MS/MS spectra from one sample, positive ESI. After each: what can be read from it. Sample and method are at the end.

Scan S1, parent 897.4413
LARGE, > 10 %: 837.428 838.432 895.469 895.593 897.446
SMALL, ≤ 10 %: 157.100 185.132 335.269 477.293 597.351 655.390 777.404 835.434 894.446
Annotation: Best ion formula, uncertain: C43H70NaO18+. A better scan would help confirm this. Elutes at 6.7 min.

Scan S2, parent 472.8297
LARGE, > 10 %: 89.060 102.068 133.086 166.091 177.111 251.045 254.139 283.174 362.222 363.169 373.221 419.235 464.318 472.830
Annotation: By mass alone: 133.086 C6H13O3+, 89.060 C4H9O2+. Elutes at 6.8 min.

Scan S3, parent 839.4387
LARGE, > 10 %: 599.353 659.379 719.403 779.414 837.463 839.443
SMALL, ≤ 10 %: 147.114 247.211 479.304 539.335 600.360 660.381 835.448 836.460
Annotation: Best ion formula, uncertain: C41H68NaO16+. Elutes at 6.8 min.
Peak formulas, by exact mass: m/z 539.335 C31H48NaO6+; m/z 599.353 C33H52NaO8+; m/z 600.360 C33H53NaO8+•; m/z 659.379 C35H56NaO10+; m/z 719.403 C39H59O12+; m/z 779.414 C39H64NaO14+ (loss of C2H4O2); m/z 839.443 C41H68NaO16+ precursor

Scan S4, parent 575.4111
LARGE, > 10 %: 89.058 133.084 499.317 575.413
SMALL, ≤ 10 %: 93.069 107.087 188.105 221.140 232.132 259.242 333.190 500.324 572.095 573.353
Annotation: By mass alone: 93.069 C7H9+. Elutes at 6.7 min.

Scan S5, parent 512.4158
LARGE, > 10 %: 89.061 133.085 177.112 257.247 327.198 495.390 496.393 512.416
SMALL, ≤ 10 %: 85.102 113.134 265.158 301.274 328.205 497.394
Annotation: Ion C26H58NO8+, likely [M+NH4]+ of C26H54O8; structure open. A better scan would help confirm this. Elutes at 6.6 min.
Peak formulas, by exact mass: m/z 85.102 C6H13+; m/z 133.085 C6H13O3+; m/z 257.247 C16H33O2+; m/z 495.390 C26H55O8+ (loss of NH3); m/z 512.416 C26H58NO8+ precursor
Chance of each structure for C26H54O8 [M+NH4]+: Dodecylheptaglycol, CCCCCCCCCCCCOCCOCCOCCOCCOCCOCCOCCO: 24%; something else: 76%

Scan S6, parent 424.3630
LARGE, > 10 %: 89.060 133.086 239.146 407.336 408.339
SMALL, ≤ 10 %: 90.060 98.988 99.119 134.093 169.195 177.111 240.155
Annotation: Likely Laureth-5, CCCCCCCCCCCCOCCOCCOCCOCCOCCO or a close isomer (C22H46O6, [M+NH4]+). Class: Organooxygen compounds. Elutes at 6.7 min.
Peak formulas, by exact mass: m/z 169.195 C12H25+; m/z 407.336 C22H47O6+ (loss of NH3)
Chance of each structure for C22H46O6 [M+NH4]+: Laureth-5, CCCCCCCCCCCCOCCOCCOCCOCCOCCO: 77%; CCCCCCCCC(C)CCOCCOCCOCCOCCOCCO: 3%; something else: 20%

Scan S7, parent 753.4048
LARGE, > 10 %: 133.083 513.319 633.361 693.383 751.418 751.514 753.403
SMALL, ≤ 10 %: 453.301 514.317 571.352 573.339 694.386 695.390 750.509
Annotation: Precursor loses C2H4O2 to 693.383, C6H12O6 to 573.339. Elutes at 6.7 min.

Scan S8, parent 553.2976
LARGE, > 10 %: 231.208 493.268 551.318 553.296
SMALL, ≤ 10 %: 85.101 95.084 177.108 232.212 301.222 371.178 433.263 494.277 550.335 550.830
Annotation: By mass alone: 85.101 C6H13+. Elutes at 6.7 min.

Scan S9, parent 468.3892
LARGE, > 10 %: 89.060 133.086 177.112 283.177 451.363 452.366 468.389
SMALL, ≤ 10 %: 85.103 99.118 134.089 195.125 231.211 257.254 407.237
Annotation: Ion C24H54NO7+, likely [M+NH4]+ of C24H50O7; structure open. A better scan would help confirm this. Elutes at 6.7 min.
Peak formulas, by exact mass: m/z 231.211 C17H27+; m/z 451.363 C24H51O7+ (loss of NH3); m/z 468.389 C24H54NO7+ precursor
Chance of each structure for C24H50O7 [M+NH4]+: Hexaethylene glycol monododecyl ether, CCCCCCCCCCCCOCCOCCOCCOCCOCCOCCO: 27%; something else: 73%

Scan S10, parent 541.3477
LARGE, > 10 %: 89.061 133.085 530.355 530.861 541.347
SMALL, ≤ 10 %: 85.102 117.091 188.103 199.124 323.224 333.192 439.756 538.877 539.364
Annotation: By mass alone: 117.091 C6H13O2+, 85.102 C6H13+. Elutes at 6.8 min.

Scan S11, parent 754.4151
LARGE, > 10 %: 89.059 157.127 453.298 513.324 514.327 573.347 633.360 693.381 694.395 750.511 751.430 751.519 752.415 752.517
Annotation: Precursor loses C2H4O2 to 694.395. By mass alone: 89.059 C4H9O2+. Elutes at 6.7 min.

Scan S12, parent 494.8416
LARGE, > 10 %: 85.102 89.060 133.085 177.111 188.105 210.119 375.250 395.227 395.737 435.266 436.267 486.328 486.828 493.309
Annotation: By mass alone: 89.060 C4H9O2+. Elutes at 6.8 min.

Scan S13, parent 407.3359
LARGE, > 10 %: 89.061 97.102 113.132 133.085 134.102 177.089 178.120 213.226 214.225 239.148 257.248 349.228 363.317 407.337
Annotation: Composition C22H47O6+; not identified further. Class: Organooxygen compounds. Elutes at 6.7 min.
Peak formulas, by exact mass: m/z 97.102 C7H13+; m/z 113.132 C8H17+; m/z 239.148 C10H23O6+; m/z 257.248 C16H33O2+; m/z 407.337 C22H47O6+ precursor

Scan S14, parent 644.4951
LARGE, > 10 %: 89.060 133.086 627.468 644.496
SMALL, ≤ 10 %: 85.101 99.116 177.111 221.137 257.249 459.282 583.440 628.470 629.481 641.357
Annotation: [M+NH4]+ of C32H66O11; a weak lead is CCCCCCCCCCCCOCCOCCOCCOCCOCCOCCOCCOCCOCCOCCO or something close to it. Elutes at 6.6 min.
Peak formulas, by exact mass: m/z 85.101 C6H13+; m/z 89.060 C4H9O2+; m/z 99.116 C7H15+; m/z 133.086 C6H13O3+; m/z 221.137 C10H21O5+; m/z 257.249 C16H33O2+; m/z 583.440 C30H63O10+ (loss of C2H7NO); m/z 627.468 C32H67O11+ (loss of NH3); m/z 644.496 C32H70NO11+ precursor
Chance of each structure for C32H66O11 [M+NH4]+: CCCCCCCCCCCCOCCOCCOCCOCCOCCOCCOCCOCCOCCOCCO: 51%; something else: 49%

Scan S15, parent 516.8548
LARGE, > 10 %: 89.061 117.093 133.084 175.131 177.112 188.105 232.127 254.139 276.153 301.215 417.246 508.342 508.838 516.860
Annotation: No confident match or formula. Elutes at 6.8 min.

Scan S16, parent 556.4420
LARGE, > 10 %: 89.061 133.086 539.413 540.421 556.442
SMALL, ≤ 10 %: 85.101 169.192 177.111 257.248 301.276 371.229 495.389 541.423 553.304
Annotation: [M+NH4]+ of C28H58O9; a weak lead is Octaethylene glycol monododecyl ether, CCCCCCCCCCCCOCCOCCOCCOCCOCCOCCOCCOCCO or something close to it. Elutes at 6.6 min.
Peak formulas, by exact mass: m/z 85.101 C6H13+; m/z 133.086 C6H13O3+; m/z 257.248 C16H33O2+; m/z 301.276 C21H35N+•; m/z 371.229 C16H35O9+; m/z 495.389 C26H55O8+ (loss of C2H7NO); m/z 539.413 C28H59O9+ (loss of NH3); m/z 556.442 C28H62NO9+ precursor
Chance of each structure for C28H58O9 [M+NH4]+: Octaethylene glycol monododecyl ether, CCCCCCCCCCCCOCCOCCOCCOCCOCCOCCOCCOCCO: 62%; something else: 38%

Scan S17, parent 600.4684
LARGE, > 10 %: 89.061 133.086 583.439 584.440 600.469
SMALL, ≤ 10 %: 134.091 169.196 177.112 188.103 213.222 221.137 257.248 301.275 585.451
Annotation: [M+NH4]+ of C30H62O10; a weak lead is Polidocanol, CCCCCCCCCCCCOCCOCCOCCOCCOCCOCCOCCOCCOCCO or something close to it. Elutes at 6.6 min.
Peak formulas, by exact mass: m/z 133.086 C6H13O3+; m/z 169.196 C12H25+; m/z 213.222 C14H29O+; m/z 221.137 C10H21O5+; m/z 257.248 C16H33O2+; m/z 301.275 C21H35N+•; m/z 583.439 C30H63O10+ (loss of NH3); m/z 600.469 C30H66NO10+ precursor
Chance of each structure for C30H62O10 [M+NH4]+: Polidocanol, CCCCCCCCCCCCOCCOCCOCCOCCOCCOCCOCCOCCOCCO: 56%; something else: 44%

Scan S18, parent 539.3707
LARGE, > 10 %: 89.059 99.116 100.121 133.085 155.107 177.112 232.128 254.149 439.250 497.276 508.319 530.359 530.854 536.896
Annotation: By mass alone: 155.107 C9H15O2+, 99.116 C7H15+, 89.059 C4H9O2+. Elutes at 6.8 min.

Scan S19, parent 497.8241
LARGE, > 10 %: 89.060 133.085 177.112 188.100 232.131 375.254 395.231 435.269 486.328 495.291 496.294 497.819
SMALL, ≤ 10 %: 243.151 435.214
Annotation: By mass alone: 89.060 C4H9O2+. Elutes at 6.8 min.

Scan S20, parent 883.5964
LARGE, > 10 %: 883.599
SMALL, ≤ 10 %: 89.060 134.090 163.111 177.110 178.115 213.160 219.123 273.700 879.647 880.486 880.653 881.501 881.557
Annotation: Best ion formula, uncertain: C43H88NaO16+. Another ion of the same compound would help confirm this. Elutes at 6.8 min.

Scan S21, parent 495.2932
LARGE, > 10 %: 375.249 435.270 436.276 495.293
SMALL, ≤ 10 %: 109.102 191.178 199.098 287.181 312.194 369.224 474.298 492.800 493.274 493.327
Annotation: Best ion formula, uncertain: C25H44NaO8+. Elutes at 6.7 min.
Peak formulas, by exact mass: m/z 109.102 C8H13+; m/z 191.178 C14H23+; m/z 287.181 C13H28NaO5+; m/z 312.194 C17H28O5+•; m/z 375.249 C21H36NaO4+; m/z 435.270 C23H40NaO6+ (loss of C2H4O2); m/z 495.293 C25H44NaO8+ precursor

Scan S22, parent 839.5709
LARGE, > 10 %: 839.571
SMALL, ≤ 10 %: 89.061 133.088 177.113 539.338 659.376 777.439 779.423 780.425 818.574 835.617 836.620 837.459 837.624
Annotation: Best ion formula, uncertain: C41H84NaO15+. Another ion of the same compound would help confirm this. Elutes at 6.8 min.

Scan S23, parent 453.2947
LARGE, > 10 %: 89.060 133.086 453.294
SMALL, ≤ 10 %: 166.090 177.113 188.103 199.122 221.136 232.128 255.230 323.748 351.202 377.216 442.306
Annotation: By mass alone: 133.086 C6H13O3+, 89.060 C4H9O2+. Elutes at 6.8 min.

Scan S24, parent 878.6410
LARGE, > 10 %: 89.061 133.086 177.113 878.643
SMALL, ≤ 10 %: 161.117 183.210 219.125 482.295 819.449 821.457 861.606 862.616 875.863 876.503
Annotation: Best ion formula, uncertain: C43H92NO16+. Elutes at 6.8 min.
Peak formulas, by exact mass: m/z 133.086 C6H13O3+; m/z 161.117 C8H17O3+; m/z 183.210 C13H27+; m/z 219.125 C13H17NO2+•; m/z 482.295 C22H44NO10+; m/z 878.643 C43H92NO16+ precursor
Chance of each structure for C43H88O16 [M+NH4]+: CCCCCCCCCCCCCOCCOCCOCCOCCOCCOCCOCCOCCOCCOCCOCCOCCOCCOCCOCCO: 31%; something else: 69%

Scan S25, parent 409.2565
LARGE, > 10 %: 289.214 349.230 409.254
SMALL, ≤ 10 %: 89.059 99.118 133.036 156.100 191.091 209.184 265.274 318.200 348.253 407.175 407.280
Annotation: Best ion formula, uncertain: C21H38NaO6+. A better scan would help confirm this. Elutes at 6.7 min.

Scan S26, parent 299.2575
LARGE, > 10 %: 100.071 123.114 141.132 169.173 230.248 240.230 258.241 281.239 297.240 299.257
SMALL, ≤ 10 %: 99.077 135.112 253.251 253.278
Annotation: Best ion formula, uncertain: C18H35O3+. Much of the strong signal is not assigned to this ion. Elutes at 6.7 min.

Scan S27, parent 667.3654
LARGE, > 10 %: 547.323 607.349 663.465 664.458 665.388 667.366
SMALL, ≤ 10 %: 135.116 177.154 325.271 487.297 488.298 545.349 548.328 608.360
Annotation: By mass alone: 135.116 C10H15+. Elutes at 6.7 min.

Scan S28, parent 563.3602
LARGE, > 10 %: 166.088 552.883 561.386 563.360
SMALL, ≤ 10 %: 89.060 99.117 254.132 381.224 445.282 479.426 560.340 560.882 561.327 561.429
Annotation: By mass alone: 99.117 C7H15+, 89.060 C4H9O2+. Elutes at 6.8 min.

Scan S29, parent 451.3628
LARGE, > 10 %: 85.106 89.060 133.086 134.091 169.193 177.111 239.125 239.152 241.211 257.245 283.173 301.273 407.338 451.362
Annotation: Best ion formula, uncertain: C24H51O7+. This spectrum alone may not be enough to confirm it. Elutes at 6.7 min.
Peak formulas, by exact mass: m/z 301.273 C18H37O3+; m/z 407.338 C22H47O6+ (loss of C2H4O); m/z 451.362 C24H51O7+ precursor
Chance of each structure for C24H50O7 [M+H]+: Hexaethylene glycol monododecyl ether, CCCCCCCCCCCCOCCOCCOCCOCCOCCOCCO: 25%; something else: 75%

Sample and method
Species: Homo sapiens
Mass spectrometer: maXis
Study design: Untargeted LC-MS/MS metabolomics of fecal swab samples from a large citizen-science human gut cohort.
Material: feces
Clinical group: unhealthy (not otherwise specified)
Extract: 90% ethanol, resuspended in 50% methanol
Project: AmericanGut3K dataset
